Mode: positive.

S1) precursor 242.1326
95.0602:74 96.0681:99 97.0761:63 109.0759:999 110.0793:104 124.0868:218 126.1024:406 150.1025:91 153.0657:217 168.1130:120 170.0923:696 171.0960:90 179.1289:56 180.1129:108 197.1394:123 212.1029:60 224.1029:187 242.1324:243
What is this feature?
By mass alone: 168.1130 C8H14N3O+, 150.1025 C8H12N3+, 126.1024 C6H12N3+, 124.0868 C6H10N3+, 109.0759 C6H9N2+, 97.0761 C5H9N2+, 95.0602 C5H7N2+. No formula scored well. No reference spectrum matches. It comes off at 0.2 min.

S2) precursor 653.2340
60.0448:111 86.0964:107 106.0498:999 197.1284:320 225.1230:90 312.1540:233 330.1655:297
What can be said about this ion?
By mass alone: 106.0498 C3H8NO3+, 86.0964 C5H12N+, 60.0448 C2H6NO+. No formula scored well. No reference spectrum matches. It comes off at 1.1 min.

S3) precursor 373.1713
108.0442:115[C6H6NO+] 109.0761:171[C6H9N2+] 110.0713:63[C5H8N3+] 114.0663:113[C4H8N3O+] 124.0870:120[C6H10N3+] 132.0762:61[C4H10N3O2+] 150.0553:107[C8H8NO2+] 156.0769:124[C6H10N3O2+] 170.0925:158[C7H12N3O2+] 196.0721:67[C8H10N3O3+] 196.0963:90[C10H14NO3+] 224.1034:108[C10H14N3O3+] 229.1548:999[C11H21N2O3+] 230.1582:222 241.1295:377[C10H17N4O3+] 319.1398:531[C15H19N4O4+ (loss of 3 H2O)] 337.1498:69[C15H21N4O5+ (loss of 2 H2O)] 355.1616:74[C15H23N4O6+ (loss of H2O)]
Best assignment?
Ion formula probably C15H25N4O7+. Confidence 0.71. It comes off at 0.4 min.
Candidates for C15H24N4O7 [M+H]+, with the chance of each: NC(CCCCNc1ccn(C2OC(CO)C(O)C2O)c(=O)n1)C(=O)O (0.14); other (0.86)

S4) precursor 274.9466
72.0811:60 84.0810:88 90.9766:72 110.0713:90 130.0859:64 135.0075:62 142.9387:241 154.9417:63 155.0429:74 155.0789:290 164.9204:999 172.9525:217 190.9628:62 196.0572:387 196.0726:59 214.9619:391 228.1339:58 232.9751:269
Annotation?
By mass alone: 72.0811 C4H10N+. No formula scored well. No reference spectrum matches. It comes off at 0.2 min.

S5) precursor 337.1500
84.0445:33[C4H6NO+] 96.0682:52 109.0761:248[C6H9N2+] 124.0869:110[C6H10N3+] 126.0550:477[C6H8NO2+] 126.1025:122[C6H12N3+] 150.0551:98[C8H8NO2+] 152.0819:62[C7H10N3O+] 153.0659:69[C7H9N2O2+] 168.0653:30[C8H10NO3+] 168.1132:45[C8H14N3O+] 170.0925:411[C7H12N3O2+] 180.1132:42[C9H14N3O+] 194.0927:31[C9H12N3O2+] 196.0717:160[C8H10N3O3+] 212.1031:67[C9H14N3O3+] 224.1031:63[C10H14N3O3+] 337.1502:999[precursor]
Identity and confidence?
Ion C15H21N4O5+, likely [M+H]+ of C15H20N4O5; structure open. Confidence 0.86. It comes off at 0.4 min.

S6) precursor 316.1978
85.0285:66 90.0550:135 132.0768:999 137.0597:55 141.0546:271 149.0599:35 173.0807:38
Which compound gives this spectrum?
By mass alone: 90.0550 C3H8NO2+, 85.0285 C4H5O2+. No formula scored well. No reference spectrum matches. It comes off at 0.7 min.

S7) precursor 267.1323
88.0392:52[C3H6NO2+] 96.0442:46[C5H6NO+] 100.0756:39 110.0601:70[C6H8NO+] 120.0807:999[C8H10N+] 121.0283:193[C7H5O2+] 130.0500:60[C5H8NO3+] 136.0756:174[C8H10NO+] 162.0547:89[C9H8NO2+] 163.1226:56[C10H15N2+] 165.0543:91[C9H9O3+] 182.0802:58[C9H12NO3+ (loss of C4H7NO)] 190.0503:46[C10H8NO3+ (loss of C3H11NO)] 207.1134:130[C11H15N2O2+ (loss of C2H4O2)] 208.0606:37 208.1443:54 222.1130:45[C12H16NO3+ (loss of CH3NO)] 249.1249:35
Which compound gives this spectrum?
Ion formula probably C13H19N2O4+. Confidence 0.65. It comes off at 1.2 min.

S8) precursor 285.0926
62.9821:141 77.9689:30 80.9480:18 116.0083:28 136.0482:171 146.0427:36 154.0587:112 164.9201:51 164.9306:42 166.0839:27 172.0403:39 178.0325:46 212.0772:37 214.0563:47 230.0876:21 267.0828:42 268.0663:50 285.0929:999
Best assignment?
Neutral losses: NH3 to 268.0663, H2O to 267.0828. No formula scored well. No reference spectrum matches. It comes off at 0.3 min.

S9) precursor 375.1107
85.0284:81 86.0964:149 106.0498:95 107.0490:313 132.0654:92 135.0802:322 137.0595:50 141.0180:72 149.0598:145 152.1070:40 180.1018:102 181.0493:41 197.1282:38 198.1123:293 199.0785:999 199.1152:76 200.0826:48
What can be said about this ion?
Neutral losses: C6H8O6 to 199.0785. By mass alone: 135.0802 C9H11O+, 132.0654 C5H10NO3+, 107.0490 C7H7O+, 106.0498 C3H8NO3+, 86.0964 C5H12N+, 85.0284 C4H5O2+. No formula scored well. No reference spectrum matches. It comes off at 1.1 min.

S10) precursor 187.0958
57.0704:36 67.0545:33 69.0337:138[C4H5O+] 79.0545:36 81.0700:63[C6H9+] 85.0285:999[C4H5O2+] 95.0853:80[C7H11+ (loss of C2H4O4)] 123.0802:152[C8H11O+ (loss of CH2O2 + H2O)] 126.0912:40 127.0948:67 132.0443:86 141.0909:35 146.0600:101 151.0754:53[C9H11O2+ (loss of 2 H2O)] 160.0392:49 178.0493:51
Best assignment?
Ion C9H15O4+, likely [M+H]+ of C9H14O4; structure open. Confidence 0.85. It comes off at 1.4 min.

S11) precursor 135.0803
74.0603:43 79.0545:77[C6H7+ (loss of C3H4O)] 91.0542:122[C7H7+ (loss of C2H4O)] 93.0698:63[C7H9+ (loss of C2H2O)] 95.0491:155[C6H7O+ (loss of C3H4)] 105.0334:999[C7H5O+ (loss of C2H6)] 106.0368:144 106.0650:169 107.0490:33 107.0682:33 107.0854:90[C8H11+ (loss of CO)] 118.0650:60 135.0802:85[precursor]
Best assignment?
Ion C9H11O+, likely [M+H]+ of C9H10O; structure open. Confidence 0.86. It comes off at 1.4 min.
Candidates for C9H10O [M+H]+, with the chance of each: 4-Ethylbenzaldehyde, CCc1ccc(C=O)cc1 (0.13); 2,4-Dimethylbenzaldehyde, Cc1ccc(C=O)c(C)c1 (0.07); 1,3,4,5-tetrahydroinden-2-one, O=C1CC2=C(CCC=C2)C1 (0.05); other (0.75)

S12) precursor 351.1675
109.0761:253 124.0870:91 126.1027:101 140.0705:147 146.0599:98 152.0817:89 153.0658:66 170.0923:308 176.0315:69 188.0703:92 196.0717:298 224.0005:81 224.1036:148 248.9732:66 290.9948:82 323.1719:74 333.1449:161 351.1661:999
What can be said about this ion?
Neutral losses: CO to 323.1719. By mass alone: 170.0923 C7H12N3O2+, 153.0658 C7H9N2O2+, 152.0817 C7H10N3O+, 140.0705 C7H10NO2+, 126.1027 C6H12N3+, 124.0870 C6H10N3+, 109.0761 C6H9N2+. No formula scored well. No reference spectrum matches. It comes off at 0.8 min.

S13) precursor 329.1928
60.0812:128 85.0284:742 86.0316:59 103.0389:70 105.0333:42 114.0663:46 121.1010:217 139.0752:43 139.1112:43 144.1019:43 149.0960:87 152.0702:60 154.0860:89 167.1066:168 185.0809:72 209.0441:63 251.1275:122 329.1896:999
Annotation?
By mass alone: 154.0860 C8H12NO2+, 149.0960 C10H13O+, 144.1019 C7H14NO2+, 121.1010 C9H13+, 114.0663 C4H8N3O+, 103.0389 C4H7O3+, 85.0284 C4H5O2+, 60.0812 C3H10N+. Candidate ion formulas, none certain: C13H25N6O4+ (score 0.21, explains 83%). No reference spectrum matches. It comes off at 1.4 min.

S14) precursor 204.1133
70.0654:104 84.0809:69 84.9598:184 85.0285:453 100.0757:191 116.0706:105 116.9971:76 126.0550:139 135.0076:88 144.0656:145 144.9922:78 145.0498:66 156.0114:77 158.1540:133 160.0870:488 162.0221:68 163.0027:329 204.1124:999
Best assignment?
By mass alone: 160.0870 C9H10N3+, 100.0757 C5H10NO+, 84.0809 C5H10N+, 70.0654 C4H8N+. No formula scored well. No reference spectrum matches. It comes off at 0.5 min.

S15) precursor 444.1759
59.0734:94 61.0400:126 82.0652:118[C5H8N+] 84.0807:294[C5H10N+] 114.0662:592[C4H8N3O+] 126.0912:248[C7H12NO+] 149.0595:161[C9H9O2+] 150.0912:340[C9H12NO+] 162.0550:110[C9H8NO2+] 167.1180:784[C9H15N2O+] 190.0498:673[C10H8NO3+] 191.0701:62[C11H11O3+] 209.0805:330[C11H13O4+] 209.1283:999[C11H17N2O2+] 213.1232:158[C10H17N2O3+] 237.1237:450[C12H17N2O3+] 255.1336:807[C12H19N2O4+] 354.0743:442[C19H14O7+•]
Which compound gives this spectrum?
Ion C22H26N3O7+, likely [M+H]+ of C22H25N3O7; structure open. Confidence 0.83. It comes off at 1.1 min.
Candidates for C22H25N3O7 [M+H]+, with the chance of each: CCC1CCC2(CC1)NC(=O)N(CC(=O)OCC(=O)c1ccc3c(c1)NC(=O)CO3)C2=O (0.21); other (0.79)

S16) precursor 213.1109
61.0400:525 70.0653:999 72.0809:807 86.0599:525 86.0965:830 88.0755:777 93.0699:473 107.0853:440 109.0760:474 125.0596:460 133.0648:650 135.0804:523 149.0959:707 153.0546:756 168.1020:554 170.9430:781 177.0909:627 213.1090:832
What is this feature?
Neutral losses: 2 H2O to 177.0909, CH2O2 + H2O to 149.0959. By mass alone: 153.0546 C8H9O3+, 149.0959 C10H13O+, 135.0804 C9H11O+, 125.0596 C7H9O2+, 109.0760 C6H9N2+, 107.0853 C8H11+, 93.0699 C7H9+, 88.0755 C4H10NO+, 72.0809 C4H10N+, 70.0653 C4H8N+. No formula scored well. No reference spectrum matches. It comes off at 1.2 min.

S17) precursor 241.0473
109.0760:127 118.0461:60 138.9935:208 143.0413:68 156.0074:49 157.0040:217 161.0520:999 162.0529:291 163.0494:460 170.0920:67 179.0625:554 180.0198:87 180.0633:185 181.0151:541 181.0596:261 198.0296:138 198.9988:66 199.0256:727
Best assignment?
By mass alone: 109.0760 C6H9N2+. No formula scored well. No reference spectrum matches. It comes off at 0.2 min.

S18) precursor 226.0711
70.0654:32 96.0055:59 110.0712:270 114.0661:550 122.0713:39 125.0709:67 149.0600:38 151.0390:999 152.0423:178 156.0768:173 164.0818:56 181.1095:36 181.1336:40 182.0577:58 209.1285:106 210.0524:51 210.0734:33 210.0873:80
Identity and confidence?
Composition C10H12NO5+; not identified further. It comes off at 0.9 min.

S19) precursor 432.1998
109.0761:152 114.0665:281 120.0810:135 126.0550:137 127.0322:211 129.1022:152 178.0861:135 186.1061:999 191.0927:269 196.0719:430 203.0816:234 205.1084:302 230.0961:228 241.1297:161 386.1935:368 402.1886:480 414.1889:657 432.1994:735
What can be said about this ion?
Neutral losses: H2O to 414.1889, CH2O to 402.1886, CH2O2 to 386.1935. By mass alone: 129.1022 C6H13N2O+, 126.0550 C6H8NO2+, 120.0810 C8H10N+, 109.0761 C6H9N2+. No formula scored well. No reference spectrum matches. It comes off at 0.6 min.

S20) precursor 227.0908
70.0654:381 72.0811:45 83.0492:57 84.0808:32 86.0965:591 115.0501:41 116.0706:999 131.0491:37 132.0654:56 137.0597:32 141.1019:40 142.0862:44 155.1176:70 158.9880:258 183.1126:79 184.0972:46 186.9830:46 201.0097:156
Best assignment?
By mass alone: 132.0654 C5H10NO3+, 116.0706 C5H10NO2+, 83.0492 C5H7O+, 70.0654 C4H8N+. No formula scored well. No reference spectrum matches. It comes off at 1.1 min.

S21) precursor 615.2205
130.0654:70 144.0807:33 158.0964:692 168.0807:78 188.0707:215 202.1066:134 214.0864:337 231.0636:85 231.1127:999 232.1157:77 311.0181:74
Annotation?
By mass alone: 158.0964 C11H12N+, 130.0654 C9H8N+. No formula scored well. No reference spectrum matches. It comes off at 1.8 min.

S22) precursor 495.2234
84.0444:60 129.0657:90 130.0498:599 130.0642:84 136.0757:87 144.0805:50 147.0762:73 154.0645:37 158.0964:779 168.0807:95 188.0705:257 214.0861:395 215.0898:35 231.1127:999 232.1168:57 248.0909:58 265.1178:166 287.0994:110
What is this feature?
By mass alone: 158.0964 C11H12N+, 147.0762 C5H11N2O3+, 144.0805 C10H10N+, 136.0757 C8H10NO+, 130.0498 C5H8NO3+, 129.0657 C5H9N2O2+, 84.0444 C4H6NO+. Candidate ion formulas, none certain: C26H31N4O6+ (score 0.20, explains 96%). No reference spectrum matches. It comes off at 1.7 min.

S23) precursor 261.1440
61.0400:462 84.0444:636[C4H6NO+] 86.0965:948[C5H12N+] 105.0696:187[C8H9+] 107.0489:143[C7H7O+] 128.1068:346[C7H14NO+] 130.0499:720[C5H8NO3+] 132.0806:185[C9H10N+] 132.1017:465[C6H14NO2+] 133.0647:195[C9H9O+] 144.0804:134[C10H10N+] 146.0599:721[C9H8NO+] 151.0752:589[C9H11O2+] 162.0219:133 165.0902:140[C10H13O2+ (loss of CH8N2O3)] 183.1028:161 188.0704:958 197.1281:999[C10H17N2O2+ (loss of CH2O2 + H2O)]
Annotation?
Ion C11H21N2O5+, likely [M+H]+ of C11H20N2O5; structure open. Class: Carboxylic acids and derivatives. Confidence 0.78. It comes off at 1.1 min.
Candidates for C11H20N2O5 [M+H]+, with the chance of each: gamma-Glu-Ile, CCC(C)C(NC(=O)CCC(N)C(=O)O)C(=O)O (0.33); gamma-Glutamylleucine, CC(C)CC(NC(=O)CCC(N)C(=O)O)C(=O)O (0.11); other (0.56)

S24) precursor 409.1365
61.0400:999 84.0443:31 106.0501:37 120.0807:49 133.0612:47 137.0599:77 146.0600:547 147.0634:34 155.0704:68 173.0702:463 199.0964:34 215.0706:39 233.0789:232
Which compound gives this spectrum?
By mass alone: 155.0704 C8H11O3+, 137.0599 C8H9O2+. Candidate ion formulas, none certain: C20H20F3N2O4+ (score 0.43, explains 95%). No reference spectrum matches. It comes off at 1.1 min.

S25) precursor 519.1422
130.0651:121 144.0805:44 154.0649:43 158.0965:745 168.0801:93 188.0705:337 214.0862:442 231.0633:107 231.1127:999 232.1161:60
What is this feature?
By mass alone: 158.0965 C11H12N+, 130.0651 C9H8N+. No formula scored well. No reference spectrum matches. It comes off at 1.8 min.

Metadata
Species: Homo sapiens
Mass spectrometer: Q Exactive
This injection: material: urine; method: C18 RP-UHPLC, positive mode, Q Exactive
Data set: IIN - Seed Urine Data
